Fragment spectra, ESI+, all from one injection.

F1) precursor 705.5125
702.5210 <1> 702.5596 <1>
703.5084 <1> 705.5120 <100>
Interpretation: Tentative composition C36H74NaO11+. This ion alone may not settle the call. Retention 338 s.

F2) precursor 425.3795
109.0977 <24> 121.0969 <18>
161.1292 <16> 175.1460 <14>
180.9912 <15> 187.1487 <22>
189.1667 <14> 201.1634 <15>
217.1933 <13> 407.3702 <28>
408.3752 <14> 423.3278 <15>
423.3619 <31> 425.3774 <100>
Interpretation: Mass differences fit H2O to 407.3702. Main product ions: 201.1634 C15H21+, 187.1487 C14H19+. The ion is C30H49O+. Retention 338 s.

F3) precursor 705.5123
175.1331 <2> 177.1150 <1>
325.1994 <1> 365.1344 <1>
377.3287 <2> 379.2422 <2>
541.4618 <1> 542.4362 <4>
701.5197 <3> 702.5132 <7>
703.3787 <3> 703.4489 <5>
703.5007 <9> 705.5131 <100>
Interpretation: Tentative composition C36H74NaO11+. This ion alone may not settle the call. Retention 339 s.

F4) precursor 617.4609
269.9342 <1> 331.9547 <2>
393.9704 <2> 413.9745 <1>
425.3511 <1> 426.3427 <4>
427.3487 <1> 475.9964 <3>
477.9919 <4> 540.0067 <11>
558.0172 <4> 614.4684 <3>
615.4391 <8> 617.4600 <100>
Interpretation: Tentative composition C32H66NaO9+. This ion alone may not settle the call. Retention 341 s.

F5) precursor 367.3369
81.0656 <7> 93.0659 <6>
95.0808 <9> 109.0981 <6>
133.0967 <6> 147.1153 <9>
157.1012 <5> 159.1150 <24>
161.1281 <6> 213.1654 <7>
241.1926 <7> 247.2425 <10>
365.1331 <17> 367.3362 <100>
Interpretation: Fragments: 247.2425 C18H31+, 159.1150 C12H15+. Tentative composition C27H43+. Retention 342 s.

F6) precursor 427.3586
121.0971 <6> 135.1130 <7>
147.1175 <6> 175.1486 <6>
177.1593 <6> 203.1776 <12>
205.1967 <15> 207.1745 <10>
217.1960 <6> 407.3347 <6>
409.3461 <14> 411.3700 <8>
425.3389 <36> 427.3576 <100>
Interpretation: Mass differences fit H2O to 409.3461. Assigned ions: 409.3461 C29H45O+, 203.1776 C15H23+. Tentative composition C29H47O2+. Retention 343 s.

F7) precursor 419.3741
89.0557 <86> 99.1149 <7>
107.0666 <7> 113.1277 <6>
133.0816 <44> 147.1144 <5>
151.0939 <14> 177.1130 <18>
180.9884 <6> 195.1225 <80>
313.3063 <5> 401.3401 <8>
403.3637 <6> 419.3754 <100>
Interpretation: Tentative composition C24H51O5+. A better scan would help confirm this. Retention 343 s.

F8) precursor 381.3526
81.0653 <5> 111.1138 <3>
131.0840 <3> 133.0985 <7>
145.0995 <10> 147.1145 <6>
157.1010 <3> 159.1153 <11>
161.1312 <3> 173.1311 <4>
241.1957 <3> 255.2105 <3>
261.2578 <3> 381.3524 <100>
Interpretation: Assigned ions: 255.2105 C19H27+, 241.1957 C18H25+, 173.1311 C13H17+, 159.1153 C12H15+, 147.1145 C11H15+, 145.0995 C11H13+. Likely formula C28H48O2 ([M+H-2H2O]+, ion C28H45+). Retention 349 s.
Ranked candidates for C28H48O2 [M+H-2H2O]+: CC(C)C(C)CCC(C)C1CCC2C3C(O)C=C4CC(O)CCC4(C)C3CCC12C: 0.10; not listed: 0.90

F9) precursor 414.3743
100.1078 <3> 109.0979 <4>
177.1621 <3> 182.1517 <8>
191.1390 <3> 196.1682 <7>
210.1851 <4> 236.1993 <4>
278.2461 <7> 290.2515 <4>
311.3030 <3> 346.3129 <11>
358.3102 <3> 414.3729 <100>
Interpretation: Mass differences fit C4H8 to 358.3102, C5H8 to 346.3129. Formula: undetermined. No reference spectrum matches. Retention 350 s.

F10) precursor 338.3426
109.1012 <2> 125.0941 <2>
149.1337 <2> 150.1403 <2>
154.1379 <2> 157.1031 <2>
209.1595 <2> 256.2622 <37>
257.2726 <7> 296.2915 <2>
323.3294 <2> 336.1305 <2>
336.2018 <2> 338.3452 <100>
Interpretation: Candidate ion formulas, none certain: C22H44NO+ 0.72. Top candidate: [M+H]+ of C22H43NO. Assuming C22H44NO+: fragment formulas: 296.2915 C19H38NO+, 256.2622 C16H34NO+, 125.0941 C8H13O+, 109.1012 C8H13+. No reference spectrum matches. Retention 350 s.

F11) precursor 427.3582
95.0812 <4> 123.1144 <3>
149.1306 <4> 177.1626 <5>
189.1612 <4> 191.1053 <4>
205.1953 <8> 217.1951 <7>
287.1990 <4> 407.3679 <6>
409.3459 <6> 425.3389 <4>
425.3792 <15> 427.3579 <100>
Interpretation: Mass differences fit H2O to 409.3459. Fragments: 409.3459 C29H45O+, 217.1951 C16H25+, 205.1953 C15H25+. Likely formula C29H46O2 ([M+H]+, ion C29H47O2+). Retention 354 s.

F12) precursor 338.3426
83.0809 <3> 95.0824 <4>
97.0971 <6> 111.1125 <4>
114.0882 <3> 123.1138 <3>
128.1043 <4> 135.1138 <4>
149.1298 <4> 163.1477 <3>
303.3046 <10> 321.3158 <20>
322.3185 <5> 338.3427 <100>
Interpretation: Mass differences fit NH3 to 321.3158, H2O + NH3 to 303.3046. Tentatively the lipid FA 22:1 amide (C22H43NO, [M+H]+). A better scan would help confirm this. Retention 355 s.

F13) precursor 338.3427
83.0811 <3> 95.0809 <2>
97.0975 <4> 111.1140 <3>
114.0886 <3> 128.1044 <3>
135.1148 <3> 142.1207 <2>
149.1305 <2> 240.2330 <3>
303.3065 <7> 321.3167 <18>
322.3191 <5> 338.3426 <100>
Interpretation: Mass differences fit NH3 to 321.3167, H2O + NH3 to 303.3065. Probably FA 22:1 amide, C22H43NO, as [M+H]+. Retention 356 s.

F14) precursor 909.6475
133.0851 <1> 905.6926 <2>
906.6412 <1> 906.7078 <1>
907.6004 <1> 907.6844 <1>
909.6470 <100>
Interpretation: Tentative composition C46H94NaO15+. This ion alone may not settle the call. Retention 357 s.

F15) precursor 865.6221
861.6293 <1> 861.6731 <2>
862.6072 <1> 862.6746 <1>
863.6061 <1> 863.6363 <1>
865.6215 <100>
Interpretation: Tentative composition C44H90NaO14+. This ion alone may not settle the call. Retention 358 s.

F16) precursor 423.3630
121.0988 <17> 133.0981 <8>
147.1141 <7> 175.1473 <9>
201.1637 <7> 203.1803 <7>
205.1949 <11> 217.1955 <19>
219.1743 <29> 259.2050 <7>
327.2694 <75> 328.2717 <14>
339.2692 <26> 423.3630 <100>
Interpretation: Main product ions: 339.2692 C24H35O+, 327.2694 C23H35O+, 219.1743 C15H23O+. Likely formula C30H46O ([M+H]+, ion C30H47O+). Retention 359 s.

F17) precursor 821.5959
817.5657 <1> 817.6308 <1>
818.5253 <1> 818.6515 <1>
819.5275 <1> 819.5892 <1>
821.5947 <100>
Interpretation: Tentative composition C42H86NaO13+. This ion alone may not settle the call. Retention 359 s.

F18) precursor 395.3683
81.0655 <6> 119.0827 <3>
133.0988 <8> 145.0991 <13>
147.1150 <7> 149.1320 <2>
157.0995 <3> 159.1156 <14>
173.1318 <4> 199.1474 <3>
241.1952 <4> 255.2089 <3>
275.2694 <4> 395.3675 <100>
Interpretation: Main product ions: 241.1952 C18H25+, 173.1318 C13H17+, 159.1156 C12H15+, 147.1150 C11H15+, 145.0991 C11H13+, 133.0988 C10H13+. Tentative composition C29H47+. Retention 359 s.
Ranked candidates: Ikshusterol, CCC(CCC(C)C1CCC2C3C(O)C=C4CC(O)CCC4(C)C3CCC12C)C(C)C as [M+H-2H2O]+: 0.19; Stigmast-4-ene-3,6-diol, CCC(CCC(C)C1CCC2C3CC(O)C4=CC(O)CCC4(C)C3CCC12C)C(C)C as [M+H-2H2O]+: 0.04; CCC(CCC(C)C1CCC2C3C=CC4=CC=CCC4(C)C3CCC12C)C(C)C as [M+H]+: 0.04; not listed: 0.73

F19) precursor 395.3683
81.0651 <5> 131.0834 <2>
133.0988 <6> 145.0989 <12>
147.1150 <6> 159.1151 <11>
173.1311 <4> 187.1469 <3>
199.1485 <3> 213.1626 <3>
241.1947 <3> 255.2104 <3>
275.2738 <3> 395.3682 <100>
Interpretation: Main product ions: 159.1151 C12H15+, 147.1150 C11H15+, 145.0989 C11H13+. Tentative composition C29H47+. Retention 360 s.
Ranked candidates: Ikshusterol, CCC(CCC(C)C1CCC2C3C(O)C=C4CC(O)CCC4(C)C3CCC12C)C(C)C as [M+H-2H2O]+: 0.19; Stigmast-4-ene-3,6-diol, CCC(CCC(C)C1CCC2C3CC(O)C4=CC(O)CCC4(C)C3CCC12C)C(C)C as [M+H-2H2O]+: 0.04; CCC(CCC(C)C1CCC2C3C=CC4=CC=CCC4(C)C3CCC12C)C(C)C as [M+H]+: 0.04; not listed: 0.73

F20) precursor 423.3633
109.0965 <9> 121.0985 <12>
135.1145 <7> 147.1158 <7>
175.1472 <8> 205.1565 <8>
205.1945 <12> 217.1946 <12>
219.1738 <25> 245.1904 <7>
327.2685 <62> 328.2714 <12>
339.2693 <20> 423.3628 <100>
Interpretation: Fragment formulas: 339.2693 C24H35O+, 327.2685 C23H35O+, 219.1738 C15H23O+. Likely formula C30H46O ([M+H]+, ion C30H47O+). Retention 360 s.

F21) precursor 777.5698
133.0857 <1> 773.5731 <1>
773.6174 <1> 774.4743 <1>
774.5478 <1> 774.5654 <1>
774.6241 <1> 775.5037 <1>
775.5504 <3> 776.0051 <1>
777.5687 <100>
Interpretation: The ion is C40H82NaO12+. This ion alone may not settle the call. Retention 361 s.

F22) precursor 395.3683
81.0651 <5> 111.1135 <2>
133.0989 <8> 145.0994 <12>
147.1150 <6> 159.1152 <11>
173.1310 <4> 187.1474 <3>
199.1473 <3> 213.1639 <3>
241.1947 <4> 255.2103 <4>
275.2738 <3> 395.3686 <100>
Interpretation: Fragments: 255.2103 C19H27+, 173.1310 C13H17+, 159.1152 C12H15+, 147.1150 C11H15+, 145.0994 C11H13+, 133.0989 C10H13+. Tentative composition C29H47+. Class: Steroids and steroid derivatives. Retention 361 s.
Ranked candidates: Ikshusterol, CCC(CCC(C)C1CCC2C3C(O)C=C4CC(O)CCC4(C)C3CCC12C)C(C)C as [M+H-2H2O]+: 0.19; Stigmast-4-ene-3,6-diol, CCC(CCC(C)C1CCC2C3CC(O)C4=CC(O)CCC4(C)C3CCC12C)C(C)C as [M+H-2H2O]+: 0.04; CCC(CCC(C)C1CCC2C3C=CC4=CC=CCC4(C)C3CCC12C)C(C)C as [M+H]+: 0.04; not listed: 0.73

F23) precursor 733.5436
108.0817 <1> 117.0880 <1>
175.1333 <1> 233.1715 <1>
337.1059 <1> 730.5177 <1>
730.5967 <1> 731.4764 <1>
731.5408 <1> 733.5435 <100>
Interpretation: The ion is C38H78NaO11+. This ion alone may not settle the call. Retention 361 s.

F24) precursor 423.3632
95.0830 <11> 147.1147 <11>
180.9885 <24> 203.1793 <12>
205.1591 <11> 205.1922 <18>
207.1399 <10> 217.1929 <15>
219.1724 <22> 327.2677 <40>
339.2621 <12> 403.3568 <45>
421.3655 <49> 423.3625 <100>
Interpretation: Tentative composition C30H47O+. A better scan would help confirm this. Retention 361 s.

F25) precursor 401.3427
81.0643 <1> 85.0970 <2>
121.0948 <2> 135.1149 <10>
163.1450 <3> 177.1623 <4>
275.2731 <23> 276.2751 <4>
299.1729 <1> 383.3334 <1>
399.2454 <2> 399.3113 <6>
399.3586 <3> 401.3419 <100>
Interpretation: Fragment formulas: 275.2731 C20H35+, 177.1623 C13H21+, 135.1149 C10H15+. Tentative composition C27H45O2+. Retention 363 s.
Ranked candidates for C27H44O2 [M+H]+: Gefarnate, CC(C)=CCCC(C)=CCCC(C)=CCCC(=O)OCC=C(C)CCC=C(C)C: 0.25; Calcidiol, C=C1CCC(O)CC1=CC=C1CCCC2(C)C1CCC2C(C)CCCC(C)(C)O: 0.07; CC(C)CCCC(C)C1CCC2C3CC=C4CC(C(=O)O)CCC4C3CCC12C: 0.06; 25-epoxycholesterol, CC(CCC1OC1(C)C)C1CCC2C3CC=C4CC(O)CCC4(C)C3CCC12C: 0.04; not listed: 0.58

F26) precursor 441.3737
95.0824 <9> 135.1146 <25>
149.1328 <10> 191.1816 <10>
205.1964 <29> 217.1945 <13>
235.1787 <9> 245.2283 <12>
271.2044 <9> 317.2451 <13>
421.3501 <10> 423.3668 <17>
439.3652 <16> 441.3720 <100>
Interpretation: Peaks explained: 317.2451 C21H33O2+, 271.2044 C19H27O+, 217.1945 C16H25+, 149.1328 C11H17+, 135.1146 C10H15+. The ion is C30H49O2+. Retention 364 s.

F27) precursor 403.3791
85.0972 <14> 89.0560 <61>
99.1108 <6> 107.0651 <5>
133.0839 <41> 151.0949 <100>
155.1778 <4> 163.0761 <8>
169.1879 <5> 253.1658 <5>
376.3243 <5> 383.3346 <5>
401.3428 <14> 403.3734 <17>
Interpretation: Tentative composition C24H51O4+. A better scan would help confirm this. Retention 367 s.
Ranked candidates for C24H50O4 [M+H]+: 2-[2-(2-octadecoxyethoxy)ethoxy]ethanol, CCCCCCCCCCCCCCCCCCOCCOCCOCCO: 0.24; not listed: 0.76

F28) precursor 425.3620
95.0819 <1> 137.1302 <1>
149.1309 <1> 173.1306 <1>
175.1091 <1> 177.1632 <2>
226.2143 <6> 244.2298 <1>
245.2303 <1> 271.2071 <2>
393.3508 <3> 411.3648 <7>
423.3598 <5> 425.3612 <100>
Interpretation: Tentative composition C26H49O4+. The call may need more than this one scan. Retention 367 s.

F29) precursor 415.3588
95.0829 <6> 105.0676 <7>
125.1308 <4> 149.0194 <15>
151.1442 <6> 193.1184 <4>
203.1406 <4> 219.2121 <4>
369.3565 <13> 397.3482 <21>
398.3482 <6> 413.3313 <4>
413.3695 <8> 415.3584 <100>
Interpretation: Mass differences fit H2O to 397.3482. The ion is C28H47O2+. A better scan would help confirm this. Retention 368 s.

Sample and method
Organism or sample type: Homo sapiens
Acquired on: maXis
Clinical group: healthy
Material: skin
Title: DrugMetabolism
